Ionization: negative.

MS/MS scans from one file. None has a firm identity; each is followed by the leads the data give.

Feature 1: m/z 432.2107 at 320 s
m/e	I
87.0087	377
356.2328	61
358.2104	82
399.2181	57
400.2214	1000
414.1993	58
Ion formula probably C24H31O7-. The selected precursor is its M+1 isotope peak.

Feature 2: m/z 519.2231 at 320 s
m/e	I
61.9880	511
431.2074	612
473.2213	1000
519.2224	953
Ion formula C27H35O10-; adduct and structure open. A better scan would help confirm this.

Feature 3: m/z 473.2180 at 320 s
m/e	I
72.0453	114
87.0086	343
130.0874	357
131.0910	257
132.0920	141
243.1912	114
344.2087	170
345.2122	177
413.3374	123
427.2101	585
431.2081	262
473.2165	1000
Ion formula probably C26H33O8-.

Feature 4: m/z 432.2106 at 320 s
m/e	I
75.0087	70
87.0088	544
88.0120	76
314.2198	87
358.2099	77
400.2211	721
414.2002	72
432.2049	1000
Ion formula probably C24H31O7-. The selected precursor is its M+1 isotope peak.

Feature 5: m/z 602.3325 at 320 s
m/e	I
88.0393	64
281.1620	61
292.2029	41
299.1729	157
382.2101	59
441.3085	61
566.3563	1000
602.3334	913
Ion C28H49ClN5O7-, likely [M+Cl]- of C28H49N5O7; structure open.
Assigned peaks: 281.1620: C13H21N4O3-; 292.2029: C16H26N3O2-; 299.1729: C13H23N4O4-; 382.2101: C17H28N5O5-; 441.3085: C22H41N4O5-; 566.3563: C28H48N5O7- (loss of HCl); 602.3334: C28H49ClN5O7- (precursor)
Candidates for C28H49N5O7 [M+Cl]-, with the chance of each: Isariin C, CCCCCCC1CC(=O)NCC(=O)NC(C(C)C)C(=O)NC(CC(C)C)C(=O)NC(C)C(=O)NC(C)C(=O)O1 17%; CCCCC(C)C1CC(=O)NCC(=O)NC(C(C)C)C(=O)NC(CC(C)C)C(=O)NC(C)C(=O)NC(C)C(=O)O1 (in silico) 3%; something else 80%

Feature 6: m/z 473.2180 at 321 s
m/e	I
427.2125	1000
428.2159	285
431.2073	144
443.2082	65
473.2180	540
Ion formula probably C26H33O8-.
Assigned peaks: 427.2125: C25H31O6- (loss of CH2O2); 431.2073: C24H31O7- (loss of C2H2O); 443.2082: C25H31O7- (loss of CH2O); 473.2180: C26H33O8- (precursor)

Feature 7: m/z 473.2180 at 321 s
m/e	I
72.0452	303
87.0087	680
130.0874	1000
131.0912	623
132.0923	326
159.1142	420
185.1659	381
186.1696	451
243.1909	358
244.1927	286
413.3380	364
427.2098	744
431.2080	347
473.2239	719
Ion formula probably C26H33O8-.

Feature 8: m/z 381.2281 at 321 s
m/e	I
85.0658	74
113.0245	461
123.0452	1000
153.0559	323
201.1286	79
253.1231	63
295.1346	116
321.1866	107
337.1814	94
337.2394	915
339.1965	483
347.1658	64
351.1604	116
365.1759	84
Ion formula probably C21H33O6-.
Assigned peaks: 85.0658: C5H9O-; 113.0245: C5H5O3-; 123.0452: C7H7O2-; 153.0559: C8H9O3-; 201.1286: C14H17O-; 337.2394: C20H33O4- (loss of CO2)

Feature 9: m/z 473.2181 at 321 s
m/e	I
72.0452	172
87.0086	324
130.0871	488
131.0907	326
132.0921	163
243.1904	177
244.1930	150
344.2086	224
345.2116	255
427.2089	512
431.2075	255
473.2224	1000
Ion formula probably C26H33O8-.

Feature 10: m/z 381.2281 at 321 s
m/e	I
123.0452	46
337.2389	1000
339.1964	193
Ion C21H33O6-, likely [M-H]- of C21H34O6; structure open.
Assigned peaks: 123.0452: C7H7O2-; 337.2389: C20H33O4- (loss of CO2)

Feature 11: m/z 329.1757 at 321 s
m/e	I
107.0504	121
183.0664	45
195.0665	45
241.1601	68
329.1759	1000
Ion C20H25O4-, likely [M-H]- of C20H26O4; structure open.
Assigned peaks: 107.0504: C7H7O-; 183.0664: C9H11O4-; 195.0665: C10H11O4-; 241.1601: C17H21O- (loss of C3H4O3); 329.1759: C20H25O4- (precursor)

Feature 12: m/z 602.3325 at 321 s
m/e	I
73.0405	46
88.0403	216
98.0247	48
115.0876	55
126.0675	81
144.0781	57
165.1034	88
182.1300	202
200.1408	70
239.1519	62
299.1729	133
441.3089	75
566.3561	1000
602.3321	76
Ion C28H49ClN5O7-, likely [M+Cl]- of C28H49N5O7; structure open.
Assigned peaks: 73.0405: C2H5N2O-; 88.0403: C3H6NO2-; 98.0247: C4H4NO2-; 115.0876: C5H11N2O-; 126.0675: C5H8N3O-; 144.0781: C5H10N3O2-; 165.1034: C9H13N2O-; 182.1300: C9H16N3O-; 200.1408: C9H18N3O2-; 239.1519: C11H19N4O2-; 299.1729: C13H23N4O4-; 441.3089: C22H41N4O5-; 566.3561: C28H48N5O7- (loss of HCl); 602.3321: C28H49ClN5O7- (precursor)
Candidates for C28H49N5O7 [M+Cl]-, with the chance of each: Isariin C, CCCCCCC1CC(=O)NCC(=O)NC(C(C)C)C(=O)NC(CC(C)C)C(=O)NC(C)C(=O)NC(C)C(=O)O1 17%; CCCCC(C)C1CC(=O)NCC(=O)NC(C(C)C)C(=O)NC(CC(C)C)C(=O)NC(C)C(=O)NC(C)C(=O)O1 (in silico) 3%; something else 80%

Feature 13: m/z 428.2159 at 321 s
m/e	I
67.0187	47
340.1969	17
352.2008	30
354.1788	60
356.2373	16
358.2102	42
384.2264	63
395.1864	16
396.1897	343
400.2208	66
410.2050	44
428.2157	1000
Ion formula C25H31O6-; adduct and structure open. The selected precursor is its M+1 isotope peak.

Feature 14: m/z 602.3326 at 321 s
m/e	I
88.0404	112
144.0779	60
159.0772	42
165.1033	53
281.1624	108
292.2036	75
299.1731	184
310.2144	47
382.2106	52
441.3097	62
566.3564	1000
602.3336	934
Ion C28H49ClN5O7-, likely [M+Cl]- of C28H49N5O7; structure open.
Assigned peaks: 88.0404: C3H6NO2-; 144.0779: C5H10N3O2-; 159.0772: C6H11N2O3-; 165.1033: C9H13N2O-; 281.1624: C13H21N4O3-; 292.2036: C16H26N3O2-; 299.1731: C13H23N4O4-; 310.2144: C16H28N3O3-; 566.3564: C28H48N5O7- (loss of HCl); 602.3336: C28H49ClN5O7- (precursor)
Candidates for C28H49N5O7 [M+Cl]-, with the chance of each: Isariin C, CCCCCCC1CC(=O)NCC(=O)NC(C(C)C)C(=O)NC(CC(C)C)C(=O)NC(C)C(=O)NC(C)C(=O)O1 17%; CCCCC(C)C1CC(=O)NCC(=O)NC(C(C)C)C(=O)NC(CC(C)C)C(=O)NC(C)C(=O)NC(C)C(=O)O1 (in silico) 3%; something else 80%

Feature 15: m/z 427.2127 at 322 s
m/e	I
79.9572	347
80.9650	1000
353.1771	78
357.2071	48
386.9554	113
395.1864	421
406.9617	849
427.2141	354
Ion formula C25H31O6-; adduct and structure open. A better scan would help confirm this.

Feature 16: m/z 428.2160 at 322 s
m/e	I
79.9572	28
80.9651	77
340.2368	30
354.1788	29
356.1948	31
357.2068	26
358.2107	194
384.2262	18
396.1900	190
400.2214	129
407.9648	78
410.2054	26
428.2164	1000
Ion formula C25H31O6-; adduct and structure open. The selected precursor is its M+1 isotope peak.

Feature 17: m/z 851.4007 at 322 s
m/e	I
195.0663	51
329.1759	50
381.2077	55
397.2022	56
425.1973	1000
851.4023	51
Ion formula probably C50H59O12-.
Assigned peaks: 195.0663: C10H11O4-; 329.1759: C20H25O4-; 381.2077: C24H29O4-; 397.2022: C24H29O5-; 425.1973: C25H29O6-; 851.4023: C50H59O12- (precursor)

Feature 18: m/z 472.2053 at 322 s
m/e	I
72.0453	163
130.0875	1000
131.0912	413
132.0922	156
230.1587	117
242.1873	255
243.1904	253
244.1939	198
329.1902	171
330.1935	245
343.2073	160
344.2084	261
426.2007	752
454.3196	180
Ion formula probably C26H31O8-. The selected precursor is its M+1 isotope peak.

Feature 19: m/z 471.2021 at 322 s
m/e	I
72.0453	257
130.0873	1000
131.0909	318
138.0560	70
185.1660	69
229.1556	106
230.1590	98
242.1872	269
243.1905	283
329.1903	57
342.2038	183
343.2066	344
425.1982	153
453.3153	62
Ion formula probably C26H31O8-. A better scan would help confirm this.

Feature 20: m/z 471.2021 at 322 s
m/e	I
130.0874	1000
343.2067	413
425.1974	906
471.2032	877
Ion formula probably C26H31O8-.
Assigned peaks: 425.1974: C25H29O6- (loss of CH2O2); 471.2032: C26H31O8- (precursor)

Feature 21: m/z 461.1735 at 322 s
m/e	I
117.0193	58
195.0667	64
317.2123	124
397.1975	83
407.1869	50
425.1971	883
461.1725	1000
Ion C25H30ClO6-, likely [M-H]- of C25H31ClO6; structure open.
Assigned peaks: 117.0193: C4H5O4-; 195.0667: C10H11O4-; 407.1869: C25H27O5- (loss of H3ClO); 425.1971: C25H29O6- (loss of HCl); 461.1725: C25H30ClO6- (precursor)

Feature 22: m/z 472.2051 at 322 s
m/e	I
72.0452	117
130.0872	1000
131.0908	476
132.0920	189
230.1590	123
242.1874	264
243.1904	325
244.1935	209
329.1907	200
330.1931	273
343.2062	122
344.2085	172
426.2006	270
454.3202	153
Ion formula probably C26H31O8-. The selected precursor is its M+1 isotope peak.

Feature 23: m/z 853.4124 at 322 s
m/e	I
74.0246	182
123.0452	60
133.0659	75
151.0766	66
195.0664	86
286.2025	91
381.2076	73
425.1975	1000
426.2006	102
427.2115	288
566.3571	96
Low-mass fragments fit 151.0766 C9H11O2-, 123.0452 C7H7O2-, 74.0246 C2H4NO2-.

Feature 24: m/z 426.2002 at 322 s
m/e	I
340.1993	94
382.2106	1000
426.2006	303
Ion formula C25H29O6-; adduct and structure open. The selected precursor is its M+1 isotope peak.

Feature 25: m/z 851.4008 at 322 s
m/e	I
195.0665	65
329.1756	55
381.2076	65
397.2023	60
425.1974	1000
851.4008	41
Ion formula probably C50H59O12-.
Assigned peaks: 195.0665: C10H11O4-; 329.1756: C20H25O4-; 381.2076: C24H29O4-; 397.2023: C24H29O5-; 425.1974: C25H29O6-; 851.4008: C50H59O12- (precursor)

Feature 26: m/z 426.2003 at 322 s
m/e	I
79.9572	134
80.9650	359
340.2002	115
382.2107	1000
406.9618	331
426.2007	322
Ion formula C25H29O6-; adduct and structure open. The selected precursor is its M+1 isotope peak.

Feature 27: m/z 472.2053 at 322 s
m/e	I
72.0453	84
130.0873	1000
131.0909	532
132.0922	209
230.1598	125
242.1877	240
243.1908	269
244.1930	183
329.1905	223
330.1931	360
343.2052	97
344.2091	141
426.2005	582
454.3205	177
Ion formula C26H31O8-; adduct and structure open. The selected precursor is its M+1 isotope peak.

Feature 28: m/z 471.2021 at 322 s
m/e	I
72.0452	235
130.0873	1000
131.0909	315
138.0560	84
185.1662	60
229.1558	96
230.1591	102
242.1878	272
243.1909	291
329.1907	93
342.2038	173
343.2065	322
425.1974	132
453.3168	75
Ion formula C26H31O8-; adduct and structure open. A better scan would help confirm this.

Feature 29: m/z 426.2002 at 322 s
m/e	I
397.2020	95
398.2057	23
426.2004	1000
Ion C25H29O6-, likely [M-H]- of C25H30O6; structure open. The selected precursor is its M+1 isotope peak.
